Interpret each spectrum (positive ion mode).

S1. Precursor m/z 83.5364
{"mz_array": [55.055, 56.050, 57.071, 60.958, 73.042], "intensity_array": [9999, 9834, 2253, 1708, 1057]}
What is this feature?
No formula scored well. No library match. Eluted at 204 s.

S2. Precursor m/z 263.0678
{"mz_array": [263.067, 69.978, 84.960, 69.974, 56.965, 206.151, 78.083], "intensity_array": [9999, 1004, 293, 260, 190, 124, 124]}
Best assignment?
Best ion formula, uncertain: C15H12NaO3+. This ion alone may not settle the call. Eluted at 280 s.

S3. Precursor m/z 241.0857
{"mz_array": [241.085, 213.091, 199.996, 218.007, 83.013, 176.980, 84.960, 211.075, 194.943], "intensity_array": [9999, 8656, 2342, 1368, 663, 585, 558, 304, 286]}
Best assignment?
Best ion formula, uncertain: C15H13O3+. (p = 0.82). Eluted at 282 s.
Structure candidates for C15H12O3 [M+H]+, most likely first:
- 1,4-dimethyldibenzo-p-dioxin-2-carbaldehyde, Cc1cc(C=O)c(C)c2c1Oc1ccccc1O2 0.14
- not listed 0.86
Assigned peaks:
- 241.085 C15H13O3+ (precursor)
- 213.091 C14H13O2+ (CO lost)
- 83.013 C4H3O2+

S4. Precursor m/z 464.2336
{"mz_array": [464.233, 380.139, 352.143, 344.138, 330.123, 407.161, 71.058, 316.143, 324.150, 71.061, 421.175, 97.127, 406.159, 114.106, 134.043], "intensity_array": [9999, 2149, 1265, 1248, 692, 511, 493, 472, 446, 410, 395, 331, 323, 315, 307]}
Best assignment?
Best ion formula, uncertain: C30H30N3O2+. Eluted at 309 s.

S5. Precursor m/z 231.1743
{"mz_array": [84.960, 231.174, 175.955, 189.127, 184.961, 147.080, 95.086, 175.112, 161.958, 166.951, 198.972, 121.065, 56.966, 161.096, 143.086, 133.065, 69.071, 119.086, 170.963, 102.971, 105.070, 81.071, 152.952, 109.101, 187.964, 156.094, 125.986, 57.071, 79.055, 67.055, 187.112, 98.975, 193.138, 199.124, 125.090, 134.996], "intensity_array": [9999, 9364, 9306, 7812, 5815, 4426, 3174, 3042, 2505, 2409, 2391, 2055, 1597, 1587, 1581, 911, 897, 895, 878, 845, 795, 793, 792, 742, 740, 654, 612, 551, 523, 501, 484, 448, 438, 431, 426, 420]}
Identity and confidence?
Best ion formula, uncertain: C16H23O+. Eluted at 367 s.

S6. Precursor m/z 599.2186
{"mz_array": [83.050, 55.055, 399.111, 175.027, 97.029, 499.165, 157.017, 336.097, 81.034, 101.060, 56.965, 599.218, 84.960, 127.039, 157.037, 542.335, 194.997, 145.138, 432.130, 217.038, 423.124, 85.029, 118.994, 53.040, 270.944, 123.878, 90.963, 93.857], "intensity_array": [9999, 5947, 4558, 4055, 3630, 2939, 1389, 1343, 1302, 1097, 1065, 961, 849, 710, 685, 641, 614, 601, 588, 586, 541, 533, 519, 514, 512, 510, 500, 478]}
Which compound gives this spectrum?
Small ions: 101.060 C5H9O2+, 97.029 C5H5O2+, 85.029 C4H5O2+, 83.050 C5H7O+, 81.034 C5H5O+, 55.055 C4H7+. No formula scored well. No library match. Eluted at 369 s.

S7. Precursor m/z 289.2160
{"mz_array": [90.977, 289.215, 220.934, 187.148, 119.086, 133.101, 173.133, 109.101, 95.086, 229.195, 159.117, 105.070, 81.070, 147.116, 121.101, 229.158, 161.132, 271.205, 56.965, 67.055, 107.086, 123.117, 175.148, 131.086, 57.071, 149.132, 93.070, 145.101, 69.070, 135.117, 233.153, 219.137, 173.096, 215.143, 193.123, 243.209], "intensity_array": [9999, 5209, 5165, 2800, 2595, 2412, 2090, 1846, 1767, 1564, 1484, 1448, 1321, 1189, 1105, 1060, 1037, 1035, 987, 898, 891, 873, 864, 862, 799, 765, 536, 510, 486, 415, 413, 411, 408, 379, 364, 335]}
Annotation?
The ion is C19H29O2+. (p = 0.99). Eluted at 379 s.
Assigned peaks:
- 289.215 C19H29O2+ (precursor)
- 271.205 C19H27O+ (H2O lost)
- 233.153 C15H21O2+ (C4H8 lost)
- 229.195 C17H25+ (C2H4O2 lost)
- 229.158 C16H21O+ (C3H8O lost)
- 219.137 C14H19O2+ (C5H10 lost)
- 187.148 C14H19+
- 175.148 C13H19+
- 173.133 C13H17+
- 173.096 C12H13O+
- 161.132 C12H17+
- 159.117 C12H15+
- 149.132 C11H17+
- 147.116 C11H15+
- 145.101 C11H13+
- 135.117 C10H15+
- 133.101 C10H13+
- 131.086 C10H11+
- 123.117 C9H15+
- 121.101 C9H13+
- 119.086 C9H11+
- 109.101 C8H13+
- 107.086 C8H11+
- 105.070 C8H9+
- 95.086 C7H11+
- 93.070 C7H9+
- 81.070 C6H9+
- 69.070 C5H9+
- 67.055 C5H7+
- 57.071 C4H9+

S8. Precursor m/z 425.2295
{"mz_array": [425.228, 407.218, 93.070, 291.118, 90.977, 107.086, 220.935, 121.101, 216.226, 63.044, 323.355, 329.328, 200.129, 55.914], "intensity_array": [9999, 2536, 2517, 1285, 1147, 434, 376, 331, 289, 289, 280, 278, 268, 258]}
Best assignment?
Best ion formula, uncertain: C24H34NaO5+. (p = 0.80). Eluted at 411 s.
Assigned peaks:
- 425.228 C24H34NaO5+ (precursor)
- 407.218 C24H32NaO4+ (H2O lost)
- 121.101 C9H13+
- 107.086 C8H11+
- 93.070 C7H9+
- 63.044 C2H7O2+

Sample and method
Mass spectrometer: Q Exactive Plus
Setting: city: Ladera Ranch
State: CA
Material: backyard soil
Method: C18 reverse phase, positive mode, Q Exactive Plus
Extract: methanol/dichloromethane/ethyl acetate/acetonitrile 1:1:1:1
Title: Universtiy of Oklahoma USA soils 2019
